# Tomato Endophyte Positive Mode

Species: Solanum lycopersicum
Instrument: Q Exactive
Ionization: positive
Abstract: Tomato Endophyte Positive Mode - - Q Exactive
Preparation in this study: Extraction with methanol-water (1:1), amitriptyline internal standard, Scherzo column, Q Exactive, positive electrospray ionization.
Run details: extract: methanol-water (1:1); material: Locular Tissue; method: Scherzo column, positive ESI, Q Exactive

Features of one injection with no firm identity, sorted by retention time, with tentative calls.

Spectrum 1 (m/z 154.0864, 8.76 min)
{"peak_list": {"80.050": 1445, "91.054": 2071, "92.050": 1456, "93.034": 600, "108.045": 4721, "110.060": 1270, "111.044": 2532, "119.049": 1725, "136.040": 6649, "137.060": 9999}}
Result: C8H12NO2+; most likely C8H11NO2 as [M+H]+. No structure assigned.
Fragment ions: 80.050 C5H6N+; 91.054 C7H7+; 92.050 C6H6N+; 93.034 C6H5O+; 108.045 C6H6NO+; 110.060 C6H8NO+; 111.044 C6H7O2+; 119.049 C8H7O+; 137.060 C8H9O2+

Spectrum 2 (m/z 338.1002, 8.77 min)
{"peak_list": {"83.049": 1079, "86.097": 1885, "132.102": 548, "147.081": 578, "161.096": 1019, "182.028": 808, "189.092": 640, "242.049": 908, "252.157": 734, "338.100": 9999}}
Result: [M+Na]+ of C17H17NO5; best candidate, uncertain: O=C(C=Cc1ccc(O)c(O)c1)NCCc1ccc(O)c(O)c1. This ion alone may not settle the call.
Fragment ions: 83.049 C5H7O+; 86.097 C5H12N+; 147.081 C10H11O+; 161.096 C11H13O+; 189.092 C12H13O2+; 338.100 C17H17NNaO5+ precursor

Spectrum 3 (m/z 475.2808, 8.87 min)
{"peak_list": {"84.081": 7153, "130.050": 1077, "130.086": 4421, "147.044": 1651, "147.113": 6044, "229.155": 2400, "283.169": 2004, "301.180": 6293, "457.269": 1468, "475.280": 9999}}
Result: Best ion formula, uncertain: C26H39N2O6+.
Fragment ions: 84.081 C5H10N+; 130.050 C5H8NO3+; 130.086 C6H12NO2+; 147.044 C9H7O2+; 147.113 C6H15N2O2+; 229.155 C11H21N2O3+; 283.169 C19H23O2+; 301.180 C19H25O3+; 457.269 C26H37N2O5+; 475.280 C26H39N2O6+ precursor

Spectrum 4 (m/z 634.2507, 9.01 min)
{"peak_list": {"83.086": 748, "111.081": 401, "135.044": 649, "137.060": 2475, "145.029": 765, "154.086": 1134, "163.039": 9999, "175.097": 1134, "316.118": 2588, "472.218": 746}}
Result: Best ion formula, uncertain: C31H40NO13+.
Fragment ions: 83.086 C6H11+; 111.081 C7H11O+; 135.044 C8H7O2+; 137.060 C8H9O2+; 145.029 C9H5O2+; 154.086 C8H12NO2+; 163.039 C9H7O3+; 175.097 C8H15O4+; 316.118 C17H18NO5+; 472.218 C22H34NO10+

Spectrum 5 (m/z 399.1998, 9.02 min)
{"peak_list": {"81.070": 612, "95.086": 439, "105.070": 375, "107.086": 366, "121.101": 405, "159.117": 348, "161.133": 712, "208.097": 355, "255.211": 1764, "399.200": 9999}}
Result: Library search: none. No confident formula. Fragments with one fitting formula: 161.133 C12H17+, 159.117 C12H15+, 121.101 C9H13+, 107.086 C8H11+, 105.070 C8H9+, 95.086 C7H11+, 81.070 C6H9+.

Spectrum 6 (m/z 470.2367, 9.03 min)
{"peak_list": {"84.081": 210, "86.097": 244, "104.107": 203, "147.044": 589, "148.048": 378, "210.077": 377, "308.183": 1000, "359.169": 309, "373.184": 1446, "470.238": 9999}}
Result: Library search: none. Candidate ion formulas, none certain: C21H37NNaO9+, score 0.18. Neutral losses: C6H10O5 to 308.183. Fragments with one fitting formula: 104.107 C5H14NO+, 86.097 C5H12N+, 84.081 C5H10N+.

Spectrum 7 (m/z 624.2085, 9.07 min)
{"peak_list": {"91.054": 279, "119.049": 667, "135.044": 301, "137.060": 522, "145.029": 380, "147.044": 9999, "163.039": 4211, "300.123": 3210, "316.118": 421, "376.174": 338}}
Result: C32H34NO12+; most likely C32H33NO12 as [M+H]+. No structure assigned.
Fragment ions: 119.049 C8H7O+; 137.060 C8H9O2+; 147.044 C9H7O2+; 163.039 C9H7O3+; 300.123 C17H18NO4+; 316.118 C17H18NO5+

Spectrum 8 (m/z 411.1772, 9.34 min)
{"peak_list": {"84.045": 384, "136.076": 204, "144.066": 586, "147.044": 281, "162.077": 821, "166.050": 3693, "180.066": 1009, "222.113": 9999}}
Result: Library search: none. Candidate ion formulas, none certain: C19H27N2O8+, score 0.57. If right, neutral C19H26N2O8, [M+H]+. Under C19H27N2O8+: fragments: 222.113 C12H16NO3+, 180.066 C9H10NO3+, 166.050 C8H8NO3+, 162.077 C6H12NO4+, 144.066 C6H10NO3+.

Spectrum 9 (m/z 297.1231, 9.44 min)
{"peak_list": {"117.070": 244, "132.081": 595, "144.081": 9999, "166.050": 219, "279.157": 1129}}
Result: C17H17N2O3+; most likely C17H16N2O3 as [M+H]+. No structure assigned. Class: Indoles and derivatives.
Chance of each structure for C17H16N2O3 [M+H]+: O=C(O)c1ccc(O)c(NCCc2c[nH]c3ccccc23)c1 (in silico) (0.14); none of these (0.86)
Fragment ions: 132.081 C9H10N+; 144.081 C10H10N+

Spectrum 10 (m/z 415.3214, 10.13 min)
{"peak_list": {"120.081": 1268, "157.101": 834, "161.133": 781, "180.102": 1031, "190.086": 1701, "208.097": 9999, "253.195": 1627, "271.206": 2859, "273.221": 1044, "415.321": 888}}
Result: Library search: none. No confident formula. Fragments with one fitting formula: 161.133 C12H17+, 157.101 C12H13+, 120.081 C8H10N+.

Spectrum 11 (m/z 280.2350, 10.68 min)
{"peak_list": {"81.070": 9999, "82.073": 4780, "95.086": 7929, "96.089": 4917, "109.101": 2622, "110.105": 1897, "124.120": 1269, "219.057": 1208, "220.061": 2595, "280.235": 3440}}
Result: Composition C18H31O2+; not identified further. The selected precursor is its M+1 isotope peak.

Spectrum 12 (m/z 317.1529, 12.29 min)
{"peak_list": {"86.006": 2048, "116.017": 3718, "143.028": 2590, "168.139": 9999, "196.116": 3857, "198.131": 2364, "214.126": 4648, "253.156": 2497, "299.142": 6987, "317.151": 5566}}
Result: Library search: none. Candidate ion formulas, none certain: C14H25N2O4S+, score 0.89. If right, neutral C14H24N2O4S, [M+H]+. Under C14H25N2O4S+: fragment formulas: 299.142 C14H23N2O3S+, 253.156 C13H21N2O3+, 214.126 C11H20NOS+, 198.131 C11H20NS+, 196.116 C11H18NS+, 168.139 C10H18NO+, 143.028 C5H7N2OS+, 116.017 C4H6NOS+, 86.006 C3H4NS+. Neutral losses: H2O to 299.142.

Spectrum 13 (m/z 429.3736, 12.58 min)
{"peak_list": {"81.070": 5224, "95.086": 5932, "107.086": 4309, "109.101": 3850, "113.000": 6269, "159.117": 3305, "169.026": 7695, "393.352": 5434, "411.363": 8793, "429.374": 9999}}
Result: C29H49O2+; most likely C29H48O2 as [M+H]+. No structure assigned. Class: Steroids and steroid derivatives.
Fragment ions: 81.070 C6H9+; 95.086 C7H11+; 107.086 C8H11+; 109.101 C8H13+; 159.117 C12H15+; 393.352 C29H45+; 411.363 C29H47O+; 429.374 C29H49O2+ precursor

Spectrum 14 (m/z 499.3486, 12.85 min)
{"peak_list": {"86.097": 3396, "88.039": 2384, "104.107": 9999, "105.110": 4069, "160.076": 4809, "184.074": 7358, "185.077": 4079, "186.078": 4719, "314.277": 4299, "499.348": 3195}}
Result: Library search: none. No confident formula. Fragments with one fitting formula: 104.107 C5H14NO+, 88.039 C3H6NO2+, 86.097 C5H12N+. Often a marker: 104.107 (choline); isomers are possible.

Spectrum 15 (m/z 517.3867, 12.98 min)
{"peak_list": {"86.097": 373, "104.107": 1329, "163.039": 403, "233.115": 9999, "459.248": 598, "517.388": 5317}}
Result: Best ion formula, uncertain: C30H54NaO5+. This ion alone may not settle the call.
Fragment ions: 163.039 C9H7O3+; 233.115 C12H18NaO3+; 517.388 C30H54NaO5+ precursor

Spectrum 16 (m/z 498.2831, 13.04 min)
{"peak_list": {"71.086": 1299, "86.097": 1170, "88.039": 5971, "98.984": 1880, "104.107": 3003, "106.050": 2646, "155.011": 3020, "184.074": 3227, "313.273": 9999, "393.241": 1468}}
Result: Likely the lipid LPS 16:0 (C22H44NO9P, [M+H]+).
Fragment ions: 71.086 C5H11+; 86.097 C5H12N+; 88.039 C3H6NO2+; 98.984 H4O4P+; 104.107 C5H14NO+; 106.050 C3H8NO3+; 155.011 C3H8O5P+; 184.074 C5H15NO4P+; 313.273 C19H37O3+; 393.241 C19H38O6P+

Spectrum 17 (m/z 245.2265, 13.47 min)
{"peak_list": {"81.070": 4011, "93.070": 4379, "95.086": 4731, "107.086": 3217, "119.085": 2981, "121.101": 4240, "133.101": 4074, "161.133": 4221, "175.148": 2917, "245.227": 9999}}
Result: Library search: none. No confident formula. Fragments with one fitting formula: 161.133 C12H17+, 133.101 C10H13+, 121.101 C9H13+, 119.085 C9H11+, 107.086 C8H11+, 95.086 C7H11+, 93.070 C7H9+, 81.070 C6H9+.

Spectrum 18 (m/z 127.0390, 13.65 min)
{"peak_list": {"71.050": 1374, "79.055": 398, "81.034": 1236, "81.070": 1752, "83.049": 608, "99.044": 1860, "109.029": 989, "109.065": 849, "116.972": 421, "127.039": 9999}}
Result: Best ion formula, uncertain: C6H7O3+. May be an in-source fragment.
Fragment ions: 71.050 C4H7O+; 81.034 C5H5O+; 83.049 C5H7O+; 99.044 C5H7O2+; 109.029 C6H5O2+; 127.039 C6H7O3+ precursor

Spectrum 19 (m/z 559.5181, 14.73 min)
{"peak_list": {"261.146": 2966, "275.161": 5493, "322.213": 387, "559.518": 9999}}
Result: Composition C34H68N2NaO2+; not identified further. This ion alone may not settle the call.

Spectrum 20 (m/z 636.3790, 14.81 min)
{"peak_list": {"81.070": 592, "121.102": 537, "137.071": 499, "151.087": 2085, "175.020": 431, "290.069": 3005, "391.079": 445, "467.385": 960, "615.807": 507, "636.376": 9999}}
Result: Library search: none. No confident formula. Fragments with one fitting formula: 151.087 C8H11N2O+, 137.071 C7H9N2O+, 81.070 C6H9+.

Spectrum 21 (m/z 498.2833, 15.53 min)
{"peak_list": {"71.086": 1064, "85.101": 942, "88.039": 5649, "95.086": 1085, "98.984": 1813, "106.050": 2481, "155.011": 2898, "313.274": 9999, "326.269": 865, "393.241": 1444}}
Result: A weak lead: LPS 16:0, C22H44NO9P, [M+H]+.
Fragment ions: 71.086 C5H11+; 85.101 C6H13+; 88.039 C3H6NO2+; 95.086 C7H11+; 98.984 H4O4P+; 106.050 C3H8NO3+; 155.011 C3H8O5P+; 313.274 C19H37O3+; 326.269 C19H36NO3+; 393.241 C19H38O6P+
